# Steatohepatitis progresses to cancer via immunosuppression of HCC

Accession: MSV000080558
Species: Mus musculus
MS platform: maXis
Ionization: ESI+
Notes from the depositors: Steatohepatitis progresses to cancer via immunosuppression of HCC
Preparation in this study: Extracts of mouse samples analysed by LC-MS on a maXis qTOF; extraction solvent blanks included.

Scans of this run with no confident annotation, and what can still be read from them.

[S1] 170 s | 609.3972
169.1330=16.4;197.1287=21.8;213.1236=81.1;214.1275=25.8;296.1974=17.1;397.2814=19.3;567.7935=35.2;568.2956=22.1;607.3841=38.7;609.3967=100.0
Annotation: C30H53N6O7+; most likely C30H52N6O7 as [M+H]+. No structure assigned.
Fragment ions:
609.3967 C30H53N6O7+ precursor
213.1236 C10H17N2O3+
197.1287 C10H17N2O2+
169.1330 C9H17N2O+

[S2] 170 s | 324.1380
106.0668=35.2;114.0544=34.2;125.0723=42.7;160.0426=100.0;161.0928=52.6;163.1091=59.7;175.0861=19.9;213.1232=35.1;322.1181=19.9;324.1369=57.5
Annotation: Tentatively CC1(C)SC(CNC(=O)C(N)c2ccccc2)NC1C(=O)O or a related isomer (C15H21N3O3S, [M+H]+). Likely class: Carboxylic acids and derivatives. A better scan would help confirm this.
Structure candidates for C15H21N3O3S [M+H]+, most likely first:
CC1(C)SC(CNC(=O)C(N)c2ccccc2)NC1C(=O)O: 30%
CC1(C)SC(C(N)C(=O)NCc2ccccc2)NC1C(=O)O: 3%
none of these: 67%
Fragment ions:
324.1369 C15H22N3O3S+ precursor
213.1232 C10H17N2O3+
175.0861 C10H11N2O+
163.1091 C6H15N2O3+
161.0928 C6H13N2O3+
160.0426 C6H10NO2S+
125.0723 C6H9N2O+
114.0544 C5H8NO2+
106.0668 C4H12NS+

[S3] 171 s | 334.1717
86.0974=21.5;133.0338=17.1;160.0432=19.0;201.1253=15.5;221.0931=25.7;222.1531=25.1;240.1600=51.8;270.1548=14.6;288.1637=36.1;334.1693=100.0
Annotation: C15H28NO5S+; most likely C15H27NO5S as [M+H]+. No structure assigned. A better scan would help confirm this.
Structure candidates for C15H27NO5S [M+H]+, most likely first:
CSCCC(NC(=O)CCCCCCCCC(=O)O)C(=O)O (in silico): 12%
none of these: 88%
Fragment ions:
334.1693 C15H28NO5S+ precursor
288.1637 C14H26NO3S+ (CH2O2 lost)
270.1548 C14H24NO2S+ (CH2O2 + H2O lost)
240.1600 C13H22NO3+ (C2H6O2S lost)
222.1531 C10H24NO2S+
201.1253 C14H17O+
160.0432 C6H10NO2S+
86.0974 C5H12N+

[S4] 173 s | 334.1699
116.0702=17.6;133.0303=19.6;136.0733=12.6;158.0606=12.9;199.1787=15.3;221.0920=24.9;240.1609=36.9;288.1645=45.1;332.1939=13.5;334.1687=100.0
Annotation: C15H28NO5S+; most likely C15H27NO5S as [M+H]+. No structure assigned. A better scan would help confirm this.
Structure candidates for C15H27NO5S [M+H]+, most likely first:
CSCCC(NC(=O)CCCCCCCCC(=O)O)C(=O)O (in silico): 13%
none of these: 87%
Fragment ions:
334.1687 C15H28NO5S+ precursor
288.1645 C14H26NO3S+ (CH2O2 lost)
240.1609 C13H22NO3+ (C2H6O2S lost)
158.0606 C10H8NO+
133.0303 C5H9O2S+
116.0702 C5H10NO2+

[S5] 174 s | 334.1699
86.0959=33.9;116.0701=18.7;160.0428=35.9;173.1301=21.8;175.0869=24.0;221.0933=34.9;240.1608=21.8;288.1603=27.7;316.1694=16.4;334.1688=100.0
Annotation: Composition C15H28NO5S+; not identified further. A better scan would help confirm this.

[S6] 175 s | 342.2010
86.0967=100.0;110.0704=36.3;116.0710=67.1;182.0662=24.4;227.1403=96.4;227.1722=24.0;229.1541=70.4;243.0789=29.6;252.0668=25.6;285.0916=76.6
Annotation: Low-mass fragments fit 116.0710 C5H10NO2+, 86.0967 C5H12N+. Often a marker: 86.0967 (leucine or isoleucine immonium); isomers are possible. Formula: undetermined. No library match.

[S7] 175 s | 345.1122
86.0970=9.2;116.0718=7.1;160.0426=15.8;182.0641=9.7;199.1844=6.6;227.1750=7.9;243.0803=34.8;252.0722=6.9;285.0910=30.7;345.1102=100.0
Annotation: Tentative composition C14H21N2O6S+.
Fragment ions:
345.1102 C14H21N2O6S+ precursor
285.0910 C12H17N2O4S+ (C2H4O2 lost)
243.0803 C10H15N2O3S+
160.0426 C6H10NO2S+
116.0718 C5H10NO2+
86.0970 C5H12N+

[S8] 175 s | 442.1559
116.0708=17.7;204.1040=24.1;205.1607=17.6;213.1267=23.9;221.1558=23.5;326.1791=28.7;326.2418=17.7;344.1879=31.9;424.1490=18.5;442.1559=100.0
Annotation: Low-mass fragments fit 116.0708 C5H10NO2+. Formula: undetermined. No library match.

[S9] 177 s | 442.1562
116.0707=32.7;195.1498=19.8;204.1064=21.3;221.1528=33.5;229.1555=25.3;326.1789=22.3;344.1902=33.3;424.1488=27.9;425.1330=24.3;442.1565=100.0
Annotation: Low-mass fragments fit 116.0707 C5H10NO2+. Candidate ion formulas, none certain: C20H29ClN3O4S+ 0.14; C24H25N3NaO2S+ 0.14. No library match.

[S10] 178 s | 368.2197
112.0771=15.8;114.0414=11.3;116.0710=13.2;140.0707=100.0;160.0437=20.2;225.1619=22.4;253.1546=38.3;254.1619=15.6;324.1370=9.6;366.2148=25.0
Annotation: C18H30N3O5+; most likely C18H29N3O5 as [M+H]+. No structure assigned. A better scan would help confirm this.
Structure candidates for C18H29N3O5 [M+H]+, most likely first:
CCC(C)C(NC(=O)C1CCCN1C(C)=O)C(=O)N1CCCC1C(=O)O (in silico): 6%
CC(=O)N1CCCC1C(=O)NC(CC(C)C)C(=O)N1CCCC1C(=O)O (in silico): 4%
none of these: 90%
Fragment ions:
253.1546 C13H21N2O3+
140.0707 C7H10NO2+
116.0710 C5H10NO2+
112.0771 C6H10NO+

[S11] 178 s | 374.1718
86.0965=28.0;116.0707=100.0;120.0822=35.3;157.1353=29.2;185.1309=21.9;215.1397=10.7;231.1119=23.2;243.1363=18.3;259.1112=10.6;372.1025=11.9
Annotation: Tentative composition C19H24N3O5+.
Structure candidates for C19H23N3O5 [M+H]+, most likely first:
O=C1CCC(C(=O)NC(Cc2ccccc2)C(=O)N2CCCC2C(=O)O)N1: 33%
none of these: 67%
Fragment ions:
231.1119 C13H15N2O2+
215.1397 C10H19N2O3+
185.1309 C14H17+
120.0822 C8H10N+
116.0707 C5H10NO2+
86.0965 C5H12N+

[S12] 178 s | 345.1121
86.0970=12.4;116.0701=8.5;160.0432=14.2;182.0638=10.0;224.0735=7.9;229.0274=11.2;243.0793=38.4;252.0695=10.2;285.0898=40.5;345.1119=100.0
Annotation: Tentative composition C14H21N2O6S+.
Fragment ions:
345.1119 C14H21N2O6S+ precursor
285.0898 C12H17N2O4S+ (C2H4O2 lost)
252.0695 C12H14NO3S+ (C2H7NO3 lost)
243.0793 C10H15N2O3S+
229.0274 C8H9N2O4S+
224.0735 C11H14NO2S+
160.0432 C6H10NO2S+
116.0701 C5H10NO2+
86.0970 C5H12N+

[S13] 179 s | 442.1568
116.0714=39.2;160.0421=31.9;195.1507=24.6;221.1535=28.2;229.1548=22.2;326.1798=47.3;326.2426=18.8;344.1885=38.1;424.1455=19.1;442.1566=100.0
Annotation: Losses from the precursor: H2O to 424.1455. Low-mass fragments fit 116.0714 C5H10NO2+. Candidate ion formulas, none certain: C20H29ClN3O4S+ 0.14. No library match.

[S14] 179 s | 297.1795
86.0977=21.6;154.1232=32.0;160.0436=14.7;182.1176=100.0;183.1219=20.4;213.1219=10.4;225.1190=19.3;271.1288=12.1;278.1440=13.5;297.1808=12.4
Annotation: C15H25N2O4+; most likely C15H24N2O4 as [M+H]+. No structure assigned. A better scan would help confirm this.
Fragment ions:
297.1808 C15H25N2O4+ precursor
213.1219 C10H17N2O3+ (C5H8O lost)
182.1176 C10H16NO2+
154.1232 C9H16NO+
86.0977 C5H12N+

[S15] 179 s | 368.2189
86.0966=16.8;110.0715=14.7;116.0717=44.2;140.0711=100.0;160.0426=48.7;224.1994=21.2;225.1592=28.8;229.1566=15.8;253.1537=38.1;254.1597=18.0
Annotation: Tentative composition C18H30N3O5+.
Structure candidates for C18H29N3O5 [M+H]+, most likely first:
CCC(C)C(NC(=O)C1CCCN1C(C)=O)C(=O)N1CCCC1C(=O)O (in silico): 8%
CC(=O)N1CCCC1C(=O)NC(CC(C)C)C(=O)N1CCCC1C(=O)O (in silico): 4%
none of these: 88%
Fragment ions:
253.1537 C13H21N2O3+
225.1592 C12H21N2O2+
224.1994 C14H26NO+
140.0711 C7H10NO2+
116.0717 C5H10NO2+
110.0715 C5H8N3+
86.0966 C5H12N+

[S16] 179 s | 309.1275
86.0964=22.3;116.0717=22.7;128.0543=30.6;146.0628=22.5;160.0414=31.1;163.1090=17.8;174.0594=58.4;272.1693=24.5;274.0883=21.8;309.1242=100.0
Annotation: [M+H]+ of C15H20N2O3S; best candidate, uncertain: benzylpenilloic acid, CC1(C)SC(CNC(=O)Cc2ccccc2)NC1C(=O)O. A better scan would help confirm this.
Structure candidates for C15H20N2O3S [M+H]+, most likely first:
benzylpenilloic acid, CC1(C)SC(CNC(=O)Cc2ccccc2)NC1C(=O)O: 64%
none of these: 36%
Fragment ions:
309.1242 C15H21N2O3S+ precursor
274.0883 C15H16NO2S+ (H2O + NH3 lost)
174.0594 C7H12NO2S+
163.1090 C6H15N2O3+
160.0414 C6H10NO2S+
146.0628 C6H12NOS+
128.0543 C6H10NS+
116.0717 C5H10NO2+
86.0964 C5H12N+

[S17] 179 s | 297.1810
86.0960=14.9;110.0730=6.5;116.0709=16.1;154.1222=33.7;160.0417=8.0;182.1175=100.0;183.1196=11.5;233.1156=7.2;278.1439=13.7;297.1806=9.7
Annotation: Tentative composition C15H25N2O4+.
Fragment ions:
297.1806 C15H25N2O4+ precursor
233.1156 C14H17O3+ (CH8N2O lost)
182.1175 C10H16NO2+
154.1222 C9H16NO+
116.0709 C5H10NO2+
86.0960 C5H12N+

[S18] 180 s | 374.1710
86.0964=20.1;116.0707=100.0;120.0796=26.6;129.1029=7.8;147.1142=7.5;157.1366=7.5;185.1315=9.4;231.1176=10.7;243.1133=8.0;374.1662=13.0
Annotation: C19H24N3O5+; most likely C19H23N3O5 as [M+H]+. No structure assigned. A better scan would help confirm this.
Structure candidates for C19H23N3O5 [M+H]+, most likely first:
O=C1CCC(C(=O)NC(Cc2ccccc2)C(=O)N2CCCC2C(=O)O)N1: 14%
C=C(NC(C)=O)C(=O)NC(Cc1ccccc1)C(=O)N1CCCC1C(=O)O (in silico): 3%
O=C(NC(Cc1ccc(O)cc1)C(=O)N1CCCC1C(=O)O)C1C=CCN1 (in silico): 3%
none of these: 80%
Fragment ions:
374.1662 C19H24N3O5+ precursor
243.1133 C14H15N2O2+
231.1176 C18H15+
185.1315 C14H17+
147.1142 C6H15N2O2+
129.1029 C6H13N2O+
120.0796 C8H10N+
116.0707 C5H10NO2+
86.0964 C5H12N+

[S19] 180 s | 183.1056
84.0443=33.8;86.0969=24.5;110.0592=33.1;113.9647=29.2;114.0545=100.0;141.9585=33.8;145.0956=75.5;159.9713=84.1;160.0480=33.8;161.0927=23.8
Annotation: Formula: undetermined. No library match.

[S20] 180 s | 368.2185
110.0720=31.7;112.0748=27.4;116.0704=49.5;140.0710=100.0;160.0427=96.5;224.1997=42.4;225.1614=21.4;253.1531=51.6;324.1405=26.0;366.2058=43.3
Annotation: C18H30N3O5+; most likely C18H29N3O5 as [M+H]+. No structure assigned. A better scan would help confirm this.
Structure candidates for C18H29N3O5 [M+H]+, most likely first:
CCC(C)C(NC(=O)C1CCCN1C(C)=O)C(=O)N1CCCC1C(=O)O (in silico): 6%
CC(=O)N1CCCC1C(=O)NC(CC(C)C)C(=O)N1CCCC1C(=O)O (in silico): 4%
none of these: 90%
Fragment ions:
253.1531 C13H21N2O3+
224.1997 C14H26NO+
140.0710 C7H10NO2+
116.0704 C5H10NO2+
112.0748 C6H10NO+
110.0720 C5H8N3+

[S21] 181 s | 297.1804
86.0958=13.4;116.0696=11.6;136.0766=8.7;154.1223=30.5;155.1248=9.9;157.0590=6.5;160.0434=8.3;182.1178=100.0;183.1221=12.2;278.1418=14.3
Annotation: C15H25N2O4+; most likely C15H24N2O4 as [M+H]+. No structure assigned.
Fragment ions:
182.1178 C10H16NO2+
157.0590 C6H9N2O3+
154.1223 C9H16NO+
136.0766 C8H10NO+
116.0696 C5H10NO2+
86.0958 C5H12N+

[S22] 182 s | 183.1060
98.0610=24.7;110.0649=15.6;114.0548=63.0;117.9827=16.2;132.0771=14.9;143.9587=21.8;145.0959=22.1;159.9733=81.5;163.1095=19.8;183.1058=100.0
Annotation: Formula: undetermined. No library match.

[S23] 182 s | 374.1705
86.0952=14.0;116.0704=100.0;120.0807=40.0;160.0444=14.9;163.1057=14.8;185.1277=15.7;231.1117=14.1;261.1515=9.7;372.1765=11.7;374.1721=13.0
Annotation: C19H24N3O5+; most likely C19H23N3O5 as [M+H]+. No structure assigned. A better scan would help confirm this.
Structure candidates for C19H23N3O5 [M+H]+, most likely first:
O=C1CCC(C(=O)NC(Cc2ccccc2)C(=O)N2CCCC2C(=O)O)N1: 14%
C=C(NC(C)=O)C(=O)NC(Cc1ccccc1)C(=O)N1CCCC1C(=O)O (in silico): 3%
O=C(NC(Cc1ccc(O)cc1)C(=O)N1CCCC1C(=O)O)C1C=CCN1 (in silico): 3%
none of these: 80%
Fragment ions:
374.1721 C19H24N3O5+ precursor
231.1117 C13H15N2O2+
185.1277 C9H17N2O2+
120.0807 C8H10N+
116.0704 C5H10NO2+
86.0952 C5H12N+

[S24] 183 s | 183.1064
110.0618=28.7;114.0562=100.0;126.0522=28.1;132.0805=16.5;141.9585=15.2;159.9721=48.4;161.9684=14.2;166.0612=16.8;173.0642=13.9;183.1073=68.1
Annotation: Formula: undetermined. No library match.

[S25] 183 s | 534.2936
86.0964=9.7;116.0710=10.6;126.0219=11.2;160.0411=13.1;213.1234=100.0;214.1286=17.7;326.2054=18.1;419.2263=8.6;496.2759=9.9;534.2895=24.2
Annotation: Low-mass fragments fit 116.0710 C5H10NO2+, 86.0964 C5H12N+. Formula: undetermined. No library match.

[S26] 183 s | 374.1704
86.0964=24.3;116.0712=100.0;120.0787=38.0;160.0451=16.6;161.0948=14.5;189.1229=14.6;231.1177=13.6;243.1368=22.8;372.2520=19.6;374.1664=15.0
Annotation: C19H24N3O5+; most likely C19H23N3O5 as [M+H]+. No structure assigned. A better scan would help confirm this.
Structure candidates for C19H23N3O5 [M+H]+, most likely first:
O=C1CCC(C(=O)NC(Cc2ccccc2)C(=O)N2CCCC2C(=O)O)N1: 14%
C=C(NC(C)=O)C(=O)NC(Cc1ccccc1)C(=O)N1CCCC1C(=O)O (in silico): 3%
O=C(NC(Cc1ccc(O)cc1)C(=O)N1CCCC1C(=O)O)C1C=CCN1 (in silico): 3%
none of these: 80%
Fragment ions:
374.1664 C19H24N3O5+ precursor
243.1368 C16H19O2+
231.1177 C18H15+
189.1229 C8H17N2O3+
161.0948 C11H13O+
116.0712 C5H10NO2+
86.0964 C5H12N+

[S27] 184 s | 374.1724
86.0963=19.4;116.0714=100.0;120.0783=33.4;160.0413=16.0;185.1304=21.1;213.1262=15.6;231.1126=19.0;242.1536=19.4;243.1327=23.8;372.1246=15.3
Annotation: Tentative composition C19H24N3O5+. A better scan would help confirm this.
Structure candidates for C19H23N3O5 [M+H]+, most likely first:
O=C1CCC(C(=O)NC(Cc2ccccc2)C(=O)N2CCCC2C(=O)O)N1: 21%
none of these: 79%
Fragment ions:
243.1327 C11H19N2O4+
242.1536 C16H20NO+
231.1126 C13H15N2O2+
213.1262 C15H17O+
185.1304 C14H17+
116.0714 C5H10NO2+
86.0963 C5H12N+

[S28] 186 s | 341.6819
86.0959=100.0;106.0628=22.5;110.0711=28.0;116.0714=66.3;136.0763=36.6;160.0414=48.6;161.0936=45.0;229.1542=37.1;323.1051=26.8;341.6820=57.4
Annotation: Low-mass fragments fit 116.0714 C5H10NO2+, 86.0959 C5H12N+. Often a marker: 86.0959 (leucine or isoleucine immonium); isomers are possible. Formula: undetermined. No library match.

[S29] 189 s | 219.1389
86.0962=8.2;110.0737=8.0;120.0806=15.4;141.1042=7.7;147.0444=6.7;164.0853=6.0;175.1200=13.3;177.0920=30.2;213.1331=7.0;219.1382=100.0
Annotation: Losses from the precursor: C3H6 to 177.0920. Low-mass fragments fit 86.0962 C5H12N+. Often a marker: 86.0962 (leucine or isoleucine immonium); isomers are possible. Formula: undetermined. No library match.

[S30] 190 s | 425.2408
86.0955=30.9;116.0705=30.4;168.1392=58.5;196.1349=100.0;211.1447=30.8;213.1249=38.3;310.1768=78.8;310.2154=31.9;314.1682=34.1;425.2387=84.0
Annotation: Tentative composition C20H33N4O6+. A better scan would help confirm this.
Fragment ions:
425.2387 C20H33N4O6+ precursor
314.1682 C14H24N3O5+
310.1768 C15H24N3O4+
211.1447 C11H19N2O2+
196.1349 C11H18NO2+
168.1392 C10H18NO+
116.0705 C5H10NO2+
86.0955 C5H12N+

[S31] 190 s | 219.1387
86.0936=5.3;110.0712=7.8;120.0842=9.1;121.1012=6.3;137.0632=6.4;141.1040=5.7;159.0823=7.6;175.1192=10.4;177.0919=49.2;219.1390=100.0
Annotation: Tentative composition C14H19O2+.
Fragment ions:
219.1390 C14H19O2+ precursor
177.0919 C11H13O2+ (C3H6 lost)
121.1012 C9H13+ (C5H6O2 lost)

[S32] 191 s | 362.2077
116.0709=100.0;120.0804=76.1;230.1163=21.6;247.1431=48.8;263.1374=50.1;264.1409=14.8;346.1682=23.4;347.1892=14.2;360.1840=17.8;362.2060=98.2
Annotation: Tentative composition C19H28N3O4+.
Structure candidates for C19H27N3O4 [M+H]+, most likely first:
Val-Phe-Pro, CC(C)C(N)C(=O)NC(Cc1ccccc1)C(=O)N1CCCC1C(=O)O: 14%
CCCC(N)C(=O)NC(Cc1ccccc1)C(=O)N1CCCC1C(=O)O (in silico): 8%
Phe-Val-Pro, CC(C)C(NC(=O)C(N)Cc1ccccc1)C(=O)N1CCCC1C(=O)O: 6%
none of these: 72%
Fragment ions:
362.2060 C19H28N3O4+ precursor
263.1374 C14H19N2O3+ (C5H9NO lost)
247.1431 C14H19N2O2+
230.1163 C14H16NO2+
120.0804 C8H10N+
116.0709 C5H10NO2+

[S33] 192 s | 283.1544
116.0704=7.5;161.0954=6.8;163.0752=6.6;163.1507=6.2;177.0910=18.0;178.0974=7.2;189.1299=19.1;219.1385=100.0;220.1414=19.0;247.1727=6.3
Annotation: C15H23O5+; most likely C15H22O5 as [M+H]+. No structure assigned. A better scan would help confirm this.
Fragment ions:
219.1385 C14H19O2+ (CH2O2 + H2O lost)
177.0910 C11H13O2+
163.0752 C10H11O2+
161.0954 C11H13O+

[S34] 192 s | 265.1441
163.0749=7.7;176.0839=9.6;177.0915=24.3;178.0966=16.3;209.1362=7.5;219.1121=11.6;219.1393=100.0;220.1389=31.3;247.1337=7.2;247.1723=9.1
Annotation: C15H21O4+; most likely C15H20O4 as [M+H]+. No structure assigned.
Fragment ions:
247.1337 C15H19O3+ (H2O lost)
219.1393 C14H19O2+ (CH2O2 lost)
177.0915 C11H13O2+ (C4H8O2 lost)
163.0749 C10H11O2+
